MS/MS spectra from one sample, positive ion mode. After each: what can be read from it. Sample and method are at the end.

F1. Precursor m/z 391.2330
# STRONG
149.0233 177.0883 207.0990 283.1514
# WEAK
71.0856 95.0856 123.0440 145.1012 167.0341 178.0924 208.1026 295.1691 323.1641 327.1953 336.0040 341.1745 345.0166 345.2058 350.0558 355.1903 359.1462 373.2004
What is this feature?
Fragments with one fitting formula: 145.1012 C11H13+, 123.0440 C7H7O2+, 95.0856 C7H11+, 71.0856 C5H11+. Elutes at 273 s.

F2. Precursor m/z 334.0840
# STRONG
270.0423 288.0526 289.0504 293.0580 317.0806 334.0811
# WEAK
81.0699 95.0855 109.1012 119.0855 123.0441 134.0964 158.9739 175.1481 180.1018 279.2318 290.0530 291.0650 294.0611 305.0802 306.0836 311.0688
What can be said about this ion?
Fragments with one fitting formula: 134.0964 C9H12N+, 123.0441 C7H7O2+, 119.0855 C9H11+, 109.1012 C8H13+, 95.0855 C7H11+, 81.0699 C6H9+. Elutes at 273 s.

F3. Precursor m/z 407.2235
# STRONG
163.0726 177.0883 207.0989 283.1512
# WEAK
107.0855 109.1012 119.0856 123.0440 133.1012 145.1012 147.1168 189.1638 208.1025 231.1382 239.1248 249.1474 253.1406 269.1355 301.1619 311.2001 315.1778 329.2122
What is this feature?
C15H31N6O7+; most likely C15H30N6O7 as [M+H]+. No structure assigned. Estimated probability 0.74. Elutes at 272 s.
Candidates for C15H30N6O7 [M+H]+, with the chance of each: COCOCN(COC)c1nc(N(CO)COC)nc(N(COC)COC)n1 49%; none of these 51%
Peak assignments: m/z 315.1778 C12H23N6O4+ (C3H8O3 lost); m/z 301.1619 C11H21N6O4+; m/z 207.0989 C8H11N6O+; m/z 177.0883 C7H9N6+; m/z 163.0726 C6H7N6+; m/z 119.0856 C9H11+; m/z 109.1012 C8H13+

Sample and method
Organism: Alternaria
Acquired on: Q Exactive
Study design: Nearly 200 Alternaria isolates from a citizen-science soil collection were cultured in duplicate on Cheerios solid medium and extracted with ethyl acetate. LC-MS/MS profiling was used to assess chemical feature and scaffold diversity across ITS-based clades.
Sample metadata: time: 3 weeks; method: C18 reverse phase, positive ESI, Q Exactive; material: fungal culture extract; extract: ethyl acetate
Title: Chemical and Genetic Fungal Diversity
Accession: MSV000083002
